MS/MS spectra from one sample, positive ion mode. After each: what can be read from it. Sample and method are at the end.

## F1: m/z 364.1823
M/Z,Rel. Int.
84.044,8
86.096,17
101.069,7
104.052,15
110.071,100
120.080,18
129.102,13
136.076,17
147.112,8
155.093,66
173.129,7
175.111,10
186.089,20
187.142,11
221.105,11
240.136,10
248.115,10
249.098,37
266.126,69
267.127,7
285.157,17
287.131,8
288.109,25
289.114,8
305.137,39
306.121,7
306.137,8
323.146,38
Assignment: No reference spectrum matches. No confident formula. Small ions: 136.076 C8H10NO+, 129.102 C6H13N2O+, 120.080 C8H10N+, 110.071 C5H8N3+, 86.096 C5H12N+, 84.044 C4H6NO+. RT = 3.5 min

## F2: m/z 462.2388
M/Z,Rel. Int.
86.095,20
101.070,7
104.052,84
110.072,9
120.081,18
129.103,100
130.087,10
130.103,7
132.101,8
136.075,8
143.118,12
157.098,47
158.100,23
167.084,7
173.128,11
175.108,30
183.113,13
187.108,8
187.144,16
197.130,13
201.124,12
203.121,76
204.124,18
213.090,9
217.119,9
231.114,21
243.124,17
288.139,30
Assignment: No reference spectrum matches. No confident formula. Small ions: 173.128 C8H17N2O2+, 143.118 C7H15N2O+, 136.075 C8H10NO+, 129.103 C6H13N2O+, 120.081 C8H10N+, 101.070 C4H9N2O+. RT = 3.6 min

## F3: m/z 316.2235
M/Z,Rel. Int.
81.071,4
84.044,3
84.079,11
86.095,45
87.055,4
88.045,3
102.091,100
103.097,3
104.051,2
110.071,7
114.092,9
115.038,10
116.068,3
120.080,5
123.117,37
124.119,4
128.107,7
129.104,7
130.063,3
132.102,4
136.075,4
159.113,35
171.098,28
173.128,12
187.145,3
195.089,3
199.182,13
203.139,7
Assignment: Likely formula C15H29N3O4 ([M+H]+, ion C15H30N3O4+). This scan alone may not settle the call. Confidence 0.93. RT = 3.6 min.
Annotated peaks: 86.095 C5H12N+ | 102.091 C5H12NO+ | 110.071 C5H8N3+ | 115.038 C5H7O3+ | 120.080 C8H10N+ | 123.117 C9H15+ | 128.107 C7H14NO+ | 159.113 C7H15N2O2+ | 173.128 C8H17N2O2+ | 203.139 C9H19N2O3+

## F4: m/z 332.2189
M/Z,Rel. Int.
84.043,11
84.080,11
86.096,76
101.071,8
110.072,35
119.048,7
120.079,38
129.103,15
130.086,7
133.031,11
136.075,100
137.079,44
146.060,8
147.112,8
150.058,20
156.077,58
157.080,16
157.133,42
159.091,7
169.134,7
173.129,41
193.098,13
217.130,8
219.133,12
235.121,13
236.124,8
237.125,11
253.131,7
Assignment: Likely formula C15H29N3O5 ([M+H]+, ion C15H30N3O5+). This scan alone may not settle the call. Confidence 0.76. RT = 3.6 min.
Structure candidates for C15H29N3O5 [M+H]+, most likely first: Thr-Ile-Val, CCC(C)C(NC(=O)C(N)C(C)O)C(=O)NC(C(=O)O)C(C)C (0.09) | Thr-Leu-Val, CC(C)CC(NC(=O)C(N)C(C)O)C(=O)NC(C(=O)O)C(C)C (0.04) | other (0.87)
Annotated peaks: 84.043 C4H6NO+ | 84.080 C5H10N+ | 86.096 C5H12N+ | 101.071 C4H9N2O+ | 110.072 C5H8N3+ | 119.048 C8H7O+ | 120.079 C8H10N+ | 129.103 C6H13N2O+ | 130.086 C6H12NO2+ | 136.075 C8H10NO+ | 146.060 C9H8NO+ | 147.112 C6H15N2O2+ | 156.077 C6H10N3O2+ | 157.133 C8H17N2O+ | 159.091 C10H11N2+ | 173.129 C8H17N2O2+ | 219.133 C9H19N2O4+ | 236.124 C8H18N3O5+ (C7H12 lost)

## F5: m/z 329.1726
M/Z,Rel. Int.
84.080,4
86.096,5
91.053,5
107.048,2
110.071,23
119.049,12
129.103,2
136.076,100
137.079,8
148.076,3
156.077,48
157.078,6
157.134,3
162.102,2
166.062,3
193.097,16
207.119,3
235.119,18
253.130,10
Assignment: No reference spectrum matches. Candidate ion formulas, none certain: C16H21N6O2+, score 0.09. Small ions: 136.076 C8H10NO+, 110.071 C5H8N3+, 91.053 C7H7+. RT = 3.6 min

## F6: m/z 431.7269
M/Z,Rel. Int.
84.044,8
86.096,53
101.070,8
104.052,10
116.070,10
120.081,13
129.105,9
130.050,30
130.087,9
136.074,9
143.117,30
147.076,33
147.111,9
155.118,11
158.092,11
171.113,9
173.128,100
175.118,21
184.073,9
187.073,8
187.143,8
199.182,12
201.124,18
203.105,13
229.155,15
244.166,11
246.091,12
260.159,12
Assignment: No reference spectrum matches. No confident formula. Small ions: 158.092 C6H12N3O2+, 147.076 C5H11N2O3+, 130.087 C6H12NO2+, 130.050 C5H8NO3+, 120.081 C8H10N+, 116.070 C5H10NO2+, 101.070 C4H9N2O+, 86.096 C5H12N+, 84.044 C4H6NO+. RT = 3.7 min

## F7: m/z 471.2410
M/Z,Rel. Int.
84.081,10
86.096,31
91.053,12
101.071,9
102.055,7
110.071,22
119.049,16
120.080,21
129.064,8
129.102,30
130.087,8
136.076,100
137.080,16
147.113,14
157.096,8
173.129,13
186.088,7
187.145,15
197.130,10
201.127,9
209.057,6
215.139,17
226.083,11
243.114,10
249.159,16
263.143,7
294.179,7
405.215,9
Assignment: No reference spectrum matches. No confident formula. Small ions: 147.113 C6H15N2O2+, 136.076 C8H10NO+, 130.087 C6H12NO2+, 129.102 C6H13N2O+, 120.080 C8H10N+, 110.071 C5H8N3+, 102.055 C4H8NO2+, 101.071 C4H9N2O+, 86.096 C5H12N+, 84.081 C5H10N+. RT = 3.7 min

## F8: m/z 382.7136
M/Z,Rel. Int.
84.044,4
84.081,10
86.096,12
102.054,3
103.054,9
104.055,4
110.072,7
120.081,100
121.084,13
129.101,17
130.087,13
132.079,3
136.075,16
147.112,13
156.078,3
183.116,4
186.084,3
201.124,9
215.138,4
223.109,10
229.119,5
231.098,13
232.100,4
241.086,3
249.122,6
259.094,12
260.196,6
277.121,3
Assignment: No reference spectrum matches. No confident formula. Small ions: 147.112 C6H15N2O2+, 136.075 C8H10NO+, 120.081 C8H10N+, 103.054 C8H7+, 86.096 C5H12N+, 84.081 C5H10N+. RT = 3.7 min

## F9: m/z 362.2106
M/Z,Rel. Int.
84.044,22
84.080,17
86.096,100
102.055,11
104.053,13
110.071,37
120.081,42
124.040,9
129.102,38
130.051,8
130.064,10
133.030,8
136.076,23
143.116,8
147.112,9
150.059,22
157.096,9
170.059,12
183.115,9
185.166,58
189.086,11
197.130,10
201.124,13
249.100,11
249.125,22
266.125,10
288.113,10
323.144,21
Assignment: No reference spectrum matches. No confident formula. Small ions: 147.112 C6H15N2O2+, 136.076 C8H10NO+, 130.064 C9H8N+, 129.102 C6H13N2O+, 120.081 C8H10N+, 110.071 C5H8N3+, 102.055 C4H8NO2+, 86.096 C5H12N+, 84.080 C5H10N+, 84.044 C4H6NO+. RT = 3.7 min

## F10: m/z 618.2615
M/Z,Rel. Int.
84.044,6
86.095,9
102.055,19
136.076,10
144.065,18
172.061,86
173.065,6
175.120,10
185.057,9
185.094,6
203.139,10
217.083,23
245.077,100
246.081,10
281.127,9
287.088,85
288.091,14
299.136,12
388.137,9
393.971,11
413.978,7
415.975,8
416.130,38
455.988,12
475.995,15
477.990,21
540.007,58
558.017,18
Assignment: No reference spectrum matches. No confident formula. Small ions: 144.065 C6H10NO3+, 136.076 C8H10NO+, 102.055 C4H8NO2+, 84.044 C4H6NO+. RT = 3.7 min

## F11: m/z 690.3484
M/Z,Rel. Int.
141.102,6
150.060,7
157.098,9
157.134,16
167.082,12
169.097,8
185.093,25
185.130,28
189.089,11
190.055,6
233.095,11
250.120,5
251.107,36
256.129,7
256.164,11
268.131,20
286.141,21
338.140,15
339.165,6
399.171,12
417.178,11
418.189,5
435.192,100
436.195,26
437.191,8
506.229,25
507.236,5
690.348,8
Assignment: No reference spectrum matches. No confident formula. Small ions: 169.097 C8H13N2O2+, 157.134 C8H17N2O+. RT = 3.7 min

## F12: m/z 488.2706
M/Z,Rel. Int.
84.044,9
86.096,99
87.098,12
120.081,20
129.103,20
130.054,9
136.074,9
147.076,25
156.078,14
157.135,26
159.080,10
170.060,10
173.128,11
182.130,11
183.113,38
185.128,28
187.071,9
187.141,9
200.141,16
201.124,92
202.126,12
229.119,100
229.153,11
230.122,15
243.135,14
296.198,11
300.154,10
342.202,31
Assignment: Best ion formula, uncertain: C21H38N5O8+. Confidence 0.69. RT = 3.7 min.
Annotated peaks: 84.044 C4H6NO+ | 86.096 C5H12N+ | 120.081 C8H10N+ | 129.103 C6H13N2O+ | 147.076 C5H11N2O3+ | 159.080 C11H11O+ | 170.060 C11H8NO+ | 173.128 C8H17N2O2+ | 183.113 C9H15N2O2+ | 185.128 C9H17N2O2+ | 187.071 C7H11N2O4+ | 201.124 C9H17N2O3+ | 229.153 C11H21N2O3+ | 243.135 C14H17N3O+• | 300.154 C13H22N3O5+ | 342.202 C16H28N3O5+

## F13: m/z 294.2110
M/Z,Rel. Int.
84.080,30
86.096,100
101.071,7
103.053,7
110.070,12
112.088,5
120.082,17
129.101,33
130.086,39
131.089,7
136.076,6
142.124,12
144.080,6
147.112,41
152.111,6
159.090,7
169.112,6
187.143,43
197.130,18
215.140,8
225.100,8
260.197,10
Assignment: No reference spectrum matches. No confident formula. Small ions: 86.096 C5H12N+, 84.080 C5H10N+. RT = 3.8 min

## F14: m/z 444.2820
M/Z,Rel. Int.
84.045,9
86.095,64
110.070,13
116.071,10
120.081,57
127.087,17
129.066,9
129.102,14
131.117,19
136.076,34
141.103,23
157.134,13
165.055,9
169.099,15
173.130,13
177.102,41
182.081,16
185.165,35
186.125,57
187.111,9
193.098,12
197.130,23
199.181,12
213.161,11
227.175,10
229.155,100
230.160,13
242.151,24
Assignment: Best ion formula, uncertain: C20H38N5O6+. Another ion of the same compound would help confirm this. Confidence 0.65. RT = 3.8 min.
Annotated peaks: 84.045 C4H6NO+ | 86.095 C5H12N+ | 110.070 C5H8N3+ | 116.071 C5H10NO2+ | 120.081 C8H10N+ | 127.087 C6H11N2O+ | 129.066 C5H9N2O2+ | 129.102 C6H13N2O+ | 131.117 C6H15N2O+ | 136.076 C8H10NO+ | 157.134 C8H17N2O+ | 165.055 C9H9O3+ | 177.102 C10H13N2O+ | 182.081 C9H12NO3+ | 185.165 C10H21N2O+ | 187.111 C13H15O+ | 193.098 C10H13N2O2+ | 199.181 C11H23N2O+ | 227.175 C12H23N2O2+ | 229.155 C11H21N2O3+

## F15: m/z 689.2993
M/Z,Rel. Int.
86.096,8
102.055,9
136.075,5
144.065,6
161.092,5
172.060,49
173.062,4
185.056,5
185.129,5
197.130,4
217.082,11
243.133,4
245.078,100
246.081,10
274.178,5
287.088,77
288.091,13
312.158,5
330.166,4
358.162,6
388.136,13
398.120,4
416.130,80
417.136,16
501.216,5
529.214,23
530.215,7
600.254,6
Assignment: Likely formula C28H44N6O14 ([M+H]+, ion C28H45N6O14+). Confidence 0.80. RT = 3.8 min.
Annotated peaks: 86.096 C5H12N+ | 102.055 C4H8NO2+ | 136.075 C8H10NO+ | 144.065 C6H10NO3+ | 161.092 C6H13N2O3+ | 243.133 C11H19N2O4+ | 245.078 C10H9N6O2+ | 274.178 C17H24NO2+ | 312.158 C19H22NO3+

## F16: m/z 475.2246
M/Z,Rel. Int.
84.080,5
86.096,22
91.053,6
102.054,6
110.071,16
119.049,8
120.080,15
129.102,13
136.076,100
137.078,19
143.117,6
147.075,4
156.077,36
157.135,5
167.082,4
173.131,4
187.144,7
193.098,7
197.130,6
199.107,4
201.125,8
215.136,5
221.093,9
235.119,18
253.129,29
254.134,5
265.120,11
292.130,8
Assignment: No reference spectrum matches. No confident formula. Small ions: 136.076 C8H10NO+, 129.102 C6H13N2O+, 120.080 C8H10N+, 110.071 C5H8N3+, 102.054 C4H8NO2+, 86.096 C5H12N+, 84.080 C5H10N+. RT = 3.8 min

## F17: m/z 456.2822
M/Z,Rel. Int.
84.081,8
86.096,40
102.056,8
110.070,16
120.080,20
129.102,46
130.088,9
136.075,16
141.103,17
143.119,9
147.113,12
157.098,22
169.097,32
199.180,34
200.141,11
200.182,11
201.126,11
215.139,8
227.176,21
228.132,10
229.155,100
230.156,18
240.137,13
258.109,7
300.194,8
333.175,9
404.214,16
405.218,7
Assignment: Likely formula C21H37N5O6 ([M+H]+, ion C21H38N5O6+). This scan alone may not settle the call. Confidence 0.92. RT = 3.8 min.
Structure candidates for C21H37N5O6 [M+H]+, most likely first: CC(C)CC(NC(=O)C(N)CC(N)=O)C(=O)NC(CC(C)C)C(=O)N1CCCC1C(=O)O (in silico) (0.05) | CCC(C)C(NC(=O)C(N)CC(N)=O)C(=O)NC(CC(C)C)C(=O)N1CCCC1C(=O)O (in silico) (0.04) | CCC(C)C(NC(=O)C(CC(C)C)NC(=O)C(N)CC(N)=O)C(=O)N1CCCC1C(=O)O (in silico) (0.03) | other (0.88)
Annotated peaks: 84.081 C5H10N+ | 86.096 C5H12N+ | 110.070 C5H8N3+ | 120.080 C8H10N+ | 129.102 C6H13N2O+ | 136.075 C8H10NO+ | 147.113 C6H15N2O2+ | 169.097 C8H13N2O2+ | 199.180 C11H23N2O+ | 201.126 C12H15N3+• | 215.139 C10H19N2O3+ | 227.176 C12H23N2O2+ | 240.137 C16H18NO+ | 300.194 C19H26NO2+ | 333.175 C13H25N4O6+

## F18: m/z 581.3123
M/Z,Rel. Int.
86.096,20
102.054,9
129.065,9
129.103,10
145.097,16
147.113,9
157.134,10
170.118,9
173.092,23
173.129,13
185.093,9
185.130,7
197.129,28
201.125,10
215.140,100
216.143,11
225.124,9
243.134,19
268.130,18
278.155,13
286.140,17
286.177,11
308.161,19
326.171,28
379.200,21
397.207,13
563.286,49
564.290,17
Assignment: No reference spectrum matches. No confident formula. Small ions: 170.118 C9H16NO2+, 157.134 C8H17N2O+, 147.113 C6H15N2O2+, 129.103 C6H13N2O+, 129.065 C5H9N2O2+, 102.054 C4H8NO2+, 86.096 C5H12N+. RT = 3.8 min

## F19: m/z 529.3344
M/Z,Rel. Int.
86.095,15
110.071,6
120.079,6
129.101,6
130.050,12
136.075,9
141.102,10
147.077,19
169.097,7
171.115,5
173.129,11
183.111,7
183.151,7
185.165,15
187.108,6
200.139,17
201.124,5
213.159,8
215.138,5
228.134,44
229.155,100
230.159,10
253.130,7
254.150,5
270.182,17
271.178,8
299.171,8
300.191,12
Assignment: Likely formula C24H44N6O7 ([M+H]+, ion C24H45N6O7+). Likely class: Polypeptides. This scan alone may not settle the call. Confidence 0.84. RT = 3.8 min.
Annotated peaks: 86.095 C5H12N+ | 110.071 C5H8N3+ | 129.101 C6H13N2O+ | 130.050 C5H8NO3+ | 136.075 C8H10NO+ | 141.102 C7H13N2O+ | 147.077 C5H11N2O3+ | 169.097 C8H13N2O2+ | 173.129 C8H17N2O2+ | 185.165 C10H21N2O+ | 187.108 C8H15N2O3+ | 200.139 C9H18N3O2+ | 201.124 C9H17N2O3+ | 213.159 C11H21N2O2+ | 215.138 C10H19N2O3+ | 228.134 C10H18N3O3+ | 229.155 C11H21N2O3+ | 253.130 C11H17N4O3+ | 254.150 C12H20N3O3+ | 299.171 C13H23N4O4+ | 300.191 C14H26N3O4+

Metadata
Organism: Kyphosus vaigiensis
MS platform: maXis
Preparation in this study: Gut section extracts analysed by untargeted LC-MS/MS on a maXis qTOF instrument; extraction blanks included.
Sample: material: pyloric caeca; setting: farmed; treatment: mixed Sargassum and Gracilaria diet
Study: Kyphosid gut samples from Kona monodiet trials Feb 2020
Tags: fish, seaweed, digestion, metabolomics
Repository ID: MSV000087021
